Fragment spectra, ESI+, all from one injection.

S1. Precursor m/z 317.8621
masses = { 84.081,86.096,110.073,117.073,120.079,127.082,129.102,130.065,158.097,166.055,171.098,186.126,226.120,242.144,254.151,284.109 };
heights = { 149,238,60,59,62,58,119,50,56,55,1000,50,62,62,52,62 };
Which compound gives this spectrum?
Fragments with one fitting formula: 86.096 C5H12N+. Often a marker: 86.096 (leucine or isoleucine immonium); isomers are possible. Retention time: 152 s.

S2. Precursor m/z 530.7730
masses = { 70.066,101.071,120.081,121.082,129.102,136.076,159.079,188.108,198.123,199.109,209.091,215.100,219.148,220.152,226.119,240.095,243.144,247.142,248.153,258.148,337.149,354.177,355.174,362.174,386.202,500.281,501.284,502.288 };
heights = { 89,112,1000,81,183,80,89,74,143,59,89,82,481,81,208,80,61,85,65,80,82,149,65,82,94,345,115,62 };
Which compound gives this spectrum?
Fragments with one fitting formula: 136.076 C8H10NO+, 129.102 C6H13N2O+, 120.081 C8H10N+, 101.071 C4H9N2O+. Often a marker: 120.081 (phenylalanine immonium); isomers are possible. Retention time: 153 s.

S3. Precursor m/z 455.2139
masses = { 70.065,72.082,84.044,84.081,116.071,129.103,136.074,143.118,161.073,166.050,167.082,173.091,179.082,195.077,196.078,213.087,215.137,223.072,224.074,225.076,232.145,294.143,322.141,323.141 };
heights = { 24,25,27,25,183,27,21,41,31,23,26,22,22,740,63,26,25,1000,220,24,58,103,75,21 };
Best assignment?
Tentative composition C20H31N4O8+. The call may need more than this one scan. Retention time: 154 s.
Peaks:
- m/z 294.143 C14H20N3O4+
- m/z 223.072 C10H11N2O4+
- m/z 195.077 C9H11N2O3+
- m/z 143.118 C7H15N2O+
- m/z 116.071 C5H10NO2+

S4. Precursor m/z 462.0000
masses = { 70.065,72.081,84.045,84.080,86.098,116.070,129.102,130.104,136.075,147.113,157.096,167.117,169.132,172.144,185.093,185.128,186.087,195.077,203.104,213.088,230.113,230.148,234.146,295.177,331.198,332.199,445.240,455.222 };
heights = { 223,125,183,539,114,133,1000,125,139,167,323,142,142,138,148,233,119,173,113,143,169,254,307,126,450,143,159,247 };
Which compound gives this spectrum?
Fragments with one fitting formula: 172.144 C8H18N3O+, 147.113 C6H15N2O2+, 116.070 C5H10NO2+, 84.045 C4H6NO+, 72.081 C4H10N+, 70.065 C4H8N+. Often a marker: 84.045 (glutamate or glutamine fragment), 70.065 (proline immonium); isomers are possible. Retention time: 155 s.

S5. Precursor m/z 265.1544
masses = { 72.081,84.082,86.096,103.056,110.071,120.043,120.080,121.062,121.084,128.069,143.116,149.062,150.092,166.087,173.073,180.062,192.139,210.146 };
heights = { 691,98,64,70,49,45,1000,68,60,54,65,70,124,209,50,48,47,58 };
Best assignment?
Likely Phenylalanylvaline, CC(C)C(NC(=O)C(N)Cc1ccccc1)C(=O)O or a close isomer (C14H20N2O3, [M+H]+). This scan alone may not settle the call. Retention time: 156 s.
Candidates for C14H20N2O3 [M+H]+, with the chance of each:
- Phenylalanylvaline, CC(C)C(NC(=O)C(N)Cc1ccccc1)C(=O)O (74%)
- other (26%)
Peaks:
- m/z 150.092 C9H12NO+
- m/z 128.069 C6H10NO2+
- m/z 120.080 C8H10N+
- m/z 120.043 C7H6NO+
- m/z 86.096 C5H12N+
- m/z 72.081 C4H10N+

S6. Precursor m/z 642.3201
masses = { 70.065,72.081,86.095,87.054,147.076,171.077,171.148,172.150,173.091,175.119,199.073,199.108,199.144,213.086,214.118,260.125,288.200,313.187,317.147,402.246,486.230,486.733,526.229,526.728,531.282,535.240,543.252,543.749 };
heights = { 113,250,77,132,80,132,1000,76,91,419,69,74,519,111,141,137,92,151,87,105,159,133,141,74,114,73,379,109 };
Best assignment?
Fragments with one fitting formula: 171.077 C7H11N2O3+, 147.076 C5H11N2O3+, 72.081 C4H10N+, 70.065 C4H8N+. Retention time: 161 s.

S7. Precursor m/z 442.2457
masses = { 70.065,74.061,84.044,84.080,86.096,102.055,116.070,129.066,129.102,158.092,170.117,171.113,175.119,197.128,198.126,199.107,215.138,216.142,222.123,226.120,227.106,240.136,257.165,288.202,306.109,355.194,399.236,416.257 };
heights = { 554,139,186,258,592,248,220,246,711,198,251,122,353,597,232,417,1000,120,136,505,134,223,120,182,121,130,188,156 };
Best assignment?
Fragments with one fitting formula: 129.102 C6H13N2O+, 129.066 C5H9N2O2+, 116.070 C5H10NO2+, 102.055 C4H8NO2+, 86.096 C5H12N+, 84.080 C5H10N+, 84.044 C4H6NO+, 70.065 C4H8N+. Often a marker: 86.096 (leucine or isoleucine immonium), 84.080 (lysine or pipecolate immonium), 84.044 (glutamate or glutamine fragment); isomers are possible. Retention time: 162 s.

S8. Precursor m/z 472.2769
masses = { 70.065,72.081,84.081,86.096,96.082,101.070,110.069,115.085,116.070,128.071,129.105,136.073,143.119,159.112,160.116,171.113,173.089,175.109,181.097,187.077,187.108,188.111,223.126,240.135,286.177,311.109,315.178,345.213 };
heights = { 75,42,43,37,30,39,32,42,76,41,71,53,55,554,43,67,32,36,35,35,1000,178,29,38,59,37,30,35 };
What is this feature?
Tentative composition C21H38N5O7+. Retention time: 163 s.
Peaks:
- m/z 187.108 C8H15N2O3+
- m/z 171.113 C8H15N2O2+
- m/z 159.112 C7H15N2O2+
- m/z 116.070 C5H10NO2+
- m/z 84.081 C5H10N+
- m/z 72.081 C4H10N+
- m/z 70.065 C4H8N+

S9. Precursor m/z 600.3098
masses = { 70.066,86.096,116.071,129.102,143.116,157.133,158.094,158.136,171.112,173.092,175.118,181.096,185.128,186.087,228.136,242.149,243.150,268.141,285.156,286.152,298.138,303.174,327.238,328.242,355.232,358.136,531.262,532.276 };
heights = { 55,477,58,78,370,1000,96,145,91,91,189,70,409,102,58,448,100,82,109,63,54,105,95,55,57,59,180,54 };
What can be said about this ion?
Fragments with one fitting formula: 171.112 C8H15N2O2+, 157.133 C8H17N2O+, 129.102 C6H13N2O+, 116.071 C5H10NO2+, 86.096 C5H12N+. Often a marker: 86.096 (leucine or isoleucine immonium); isomers are possible. Retention time: 164 s.

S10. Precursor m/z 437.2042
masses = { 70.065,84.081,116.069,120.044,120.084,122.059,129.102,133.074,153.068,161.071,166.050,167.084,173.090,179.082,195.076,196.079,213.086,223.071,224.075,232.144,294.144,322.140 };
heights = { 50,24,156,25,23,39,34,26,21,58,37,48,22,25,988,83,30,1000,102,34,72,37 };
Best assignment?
Tentative composition C20H29N4O7+. Retention time: 164 s.
Peaks:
- m/z 294.144 C14H20N3O4+
- m/z 223.071 C10H11N2O4+
- m/z 195.076 C9H11N2O3+
- m/z 161.071 C9H9N2O+
- m/z 70.065 C4H8N+

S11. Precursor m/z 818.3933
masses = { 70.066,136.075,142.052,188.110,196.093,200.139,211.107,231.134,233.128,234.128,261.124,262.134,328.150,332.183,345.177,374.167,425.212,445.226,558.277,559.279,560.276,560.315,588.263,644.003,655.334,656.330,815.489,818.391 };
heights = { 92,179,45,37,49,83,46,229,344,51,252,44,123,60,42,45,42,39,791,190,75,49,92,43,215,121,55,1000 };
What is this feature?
Tentative composition C38H56N7O13+. Retention time: 165 s.
Peaks:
- m/z 818.391 C38H56N7O13+ precursor
- m/z 558.277 C24H40N5O10+
- m/z 374.167 C14H24N5O7+
- m/z 345.177 C14H25N4O6+
- m/z 332.183 C15H22N7O2+
- m/z 262.134 C17H16N3+
- m/z 261.124 C14H17N2O3+
- m/z 234.128 C17H16N+
- m/z 233.128 C13H17N2O2+
- m/z 211.107 C10H15N2O3+
- m/z 200.139 C9H18N3O2+
- m/z 136.075 C8H10NO+
- m/z 70.066 C4H8N+

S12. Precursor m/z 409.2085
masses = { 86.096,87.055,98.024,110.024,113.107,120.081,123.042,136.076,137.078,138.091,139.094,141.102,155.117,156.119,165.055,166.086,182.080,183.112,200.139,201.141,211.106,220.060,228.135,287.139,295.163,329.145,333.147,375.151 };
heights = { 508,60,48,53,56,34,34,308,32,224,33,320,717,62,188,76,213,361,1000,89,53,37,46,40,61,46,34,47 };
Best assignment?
Tentatively Asn-Leu-Tyr, CC(C)CC(NC(=O)C(N)CC(N)=O)C(=O)NC(Cc1ccc(O)cc1)C(=O)O or a related isomer (C19H28N4O6, [M+H]+). Retention time: 166 s.
Candidates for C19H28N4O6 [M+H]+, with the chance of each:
- Asn-Leu-Tyr, CC(C)CC(NC(=O)C(N)CC(N)=O)C(=O)NC(Cc1ccc(O)cc1)C(=O)O (42%)
- Asn-Ile-Tyr, CCC(C)C(NC(=O)C(N)CC(N)=O)C(=O)NC(Cc1ccc(O)cc1)C(=O)O (10%)
- other (48%)
Peaks:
- m/z 329.145 C13H21N4O6+
- m/z 287.139 C16H19N2O3+
- m/z 228.135 C10H18N3O3+
- m/z 211.106 C10H15N2O3+
- m/z 200.139 C9H18N3O2+
- m/z 183.112 C9H15N2O2+
- m/z 182.080 C9H12NO3+
- m/z 166.086 C9H12NO2+
- m/z 165.055 C9H9O3+
- m/z 155.117 C8H15N2O+
- m/z 141.102 C7H13N2O+
- m/z 138.091 C8H12NO+
- m/z 136.076 C8H10NO+
- m/z 113.107 C6H13N2+
- m/z 110.024 C5H4NO2+
- m/z 98.024 C4H4NO2+
- m/z 87.055 C3H7N2O+
- m/z 86.096 C5H12N+

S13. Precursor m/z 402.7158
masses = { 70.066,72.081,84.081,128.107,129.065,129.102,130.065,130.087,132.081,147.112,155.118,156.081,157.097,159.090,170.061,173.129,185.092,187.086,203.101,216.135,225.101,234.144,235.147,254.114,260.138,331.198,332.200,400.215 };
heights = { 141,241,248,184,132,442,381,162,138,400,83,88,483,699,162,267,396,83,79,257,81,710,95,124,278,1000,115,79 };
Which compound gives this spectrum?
Fragments with one fitting formula: 157.097 C7H13N2O2+, 156.081 C11H10N+, 155.118 C8H15N2O+, 147.112 C6H15N2O2+, 132.081 C9H10N+, 130.065 C9H8N+, 129.102 C6H13N2O+, 129.065 C5H9N2O2+, 128.107 C7H14NO+, 84.081 C5H10N+, 72.081 C4H10N+. Often a marker: 130.065 (indole methylene), 84.081 (lysine or pipecolate immonium); isomers are possible. Retention time: 166 s.

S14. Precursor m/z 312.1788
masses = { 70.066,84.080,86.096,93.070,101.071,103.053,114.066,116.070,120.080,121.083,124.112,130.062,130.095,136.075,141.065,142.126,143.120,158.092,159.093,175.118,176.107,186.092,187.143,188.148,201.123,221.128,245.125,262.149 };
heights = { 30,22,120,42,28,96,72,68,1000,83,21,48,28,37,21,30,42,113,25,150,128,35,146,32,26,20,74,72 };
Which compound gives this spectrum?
Fragments with one fitting formula: 120.080 C8H10N+, 116.070 C5H10NO2+, 114.066 C4H8N3O+, 86.096 C5H12N+. Often a marker: 120.080 (phenylalanine immonium); isomers are possible. Retention time: 167 s.

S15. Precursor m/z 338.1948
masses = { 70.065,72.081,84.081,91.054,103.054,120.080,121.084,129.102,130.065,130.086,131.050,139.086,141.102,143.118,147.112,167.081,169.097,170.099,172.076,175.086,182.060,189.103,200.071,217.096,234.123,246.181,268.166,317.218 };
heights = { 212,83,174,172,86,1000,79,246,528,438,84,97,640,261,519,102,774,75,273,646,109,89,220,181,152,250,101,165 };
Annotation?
Fragments with one fitting formula: 147.112 C6H15N2O2+, 143.118 C7H15N2O+, 141.102 C7H13N2O+, 130.086 C6H12NO2+, 130.065 C9H8N+, 129.102 C6H13N2O+, 120.080 C8H10N+, 103.054 C8H7+, 91.054 C7H7+, 84.081 C5H10N+, 72.081 C4H10N+, 70.065 C4H8N+. Often a marker: 130.065 (indole methylene), 120.080 (phenylalanine immonium), 91.054 (benzyl or tropylium); isomers are possible. Tentative formulas, best first: C14H24N7O3+ 0.12. Retention time: 169 s.

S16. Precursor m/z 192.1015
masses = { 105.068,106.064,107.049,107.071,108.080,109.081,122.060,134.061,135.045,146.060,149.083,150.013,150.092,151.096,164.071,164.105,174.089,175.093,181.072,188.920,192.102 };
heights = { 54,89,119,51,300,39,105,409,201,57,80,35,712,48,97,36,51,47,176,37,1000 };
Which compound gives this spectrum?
The ion is C11H14NO2+. This scan alone may not settle the call. Retention time: 170 s.
Peaks:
- m/z 192.102 C11H14NO2+ precursor
- m/z 164.071 C9H10NO2+
- m/z 150.092 C9H12NO+
- m/z 149.083 C9H11NO+•
- m/z 146.060 C9H8NO+
- m/z 122.060 C7H8NO+
- m/z 108.080 C7H10N+
- m/z 107.049 C7H7O+
- m/z 106.064 C7H8N+

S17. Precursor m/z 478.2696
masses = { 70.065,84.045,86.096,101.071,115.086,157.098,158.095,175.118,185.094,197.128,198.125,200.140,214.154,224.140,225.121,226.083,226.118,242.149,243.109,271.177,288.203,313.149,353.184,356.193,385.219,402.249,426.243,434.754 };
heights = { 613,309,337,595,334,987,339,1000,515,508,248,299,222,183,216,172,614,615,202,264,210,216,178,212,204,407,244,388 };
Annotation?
Fragments with one fitting formula: 115.086 C5H11N2O+, 101.071 C4H9N2O+, 86.096 C5H12N+, 70.065 C4H8N+. Often a marker: 86.096 (leucine or isoleucine immonium), 70.065 (proline immonium); isomers are possible. Retention time: 171 s.

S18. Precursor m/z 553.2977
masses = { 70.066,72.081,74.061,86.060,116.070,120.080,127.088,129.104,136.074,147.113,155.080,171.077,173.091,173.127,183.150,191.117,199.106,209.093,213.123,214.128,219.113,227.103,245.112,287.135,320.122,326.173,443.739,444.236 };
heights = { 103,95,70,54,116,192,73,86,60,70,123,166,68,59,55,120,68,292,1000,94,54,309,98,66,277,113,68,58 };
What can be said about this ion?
Fragments with one fitting formula: 171.077 C7H11N2O3+, 147.113 C6H15N2O2+, 120.080 C8H10N+, 116.070 C5H10NO2+, 86.060 C4H8NO+, 72.081 C4H10N+, 70.066 C4H8N+. Often a marker: 120.080 (phenylalanine immonium); isomers are possible. Retention time: 172 s.

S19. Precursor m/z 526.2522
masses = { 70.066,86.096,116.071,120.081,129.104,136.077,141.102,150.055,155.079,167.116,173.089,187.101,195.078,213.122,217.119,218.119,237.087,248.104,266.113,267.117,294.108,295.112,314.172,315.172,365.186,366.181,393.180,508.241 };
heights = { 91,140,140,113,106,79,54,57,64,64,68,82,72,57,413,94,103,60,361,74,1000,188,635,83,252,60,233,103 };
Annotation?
Precursor loses H2O to 508.241. Fragments with one fitting formula: 141.102 C7H13N2O+, 120.081 C8H10N+, 116.071 C5H10NO2+, 86.096 C5H12N+. Retention time: 173 s.

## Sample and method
Source: Acinonyx jubatus
MS platform: maXis
Sample metadata: method: C18 positive ESI maXis; health: healthy; material: feces; time: DAY 88
Title: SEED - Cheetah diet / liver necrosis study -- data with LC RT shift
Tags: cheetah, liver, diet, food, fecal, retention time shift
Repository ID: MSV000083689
